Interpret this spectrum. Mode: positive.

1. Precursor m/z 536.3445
DOMINANT, > 33 %: 84.0813 [C5H10N+], 129.1023 [C6H13N2O+]
INTERMEDIATE, 8–33 %: 86.0969 [C5H12N+], 101.1076 [C5H13N2+], 136.0757 [C8H10NO+], 197.1646 [C11H21N2O+], 247.1443 [C14H19N2O2+], 249.1589 [C12H19N5O+•], 292.1647, 536.3436 [C27H46N5O6+ (precursor)]
MINOR, ≤ 8 %: 218.1440, 245.1871 [C12H25N2O3+], 274.1549 [C15H20N3O2+], 275.1377, 277.1538, 387.2393 [C21H31N4O3+], 405.2484
Likely formula C27H45N5O6 ([M+H]+, ion C27H46N5O6+). Class: Polypeptides. Observed at 233 s.

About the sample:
Species: Mastigocladus laminosus SAG 4.840
Acquired on: Q Exactive HF
Study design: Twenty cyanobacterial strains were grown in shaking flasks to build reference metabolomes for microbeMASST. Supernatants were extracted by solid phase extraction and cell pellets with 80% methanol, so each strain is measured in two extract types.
Material: culture supernatant
Setting: shaking flask culture
Extract: solid phase extraction
Dataset: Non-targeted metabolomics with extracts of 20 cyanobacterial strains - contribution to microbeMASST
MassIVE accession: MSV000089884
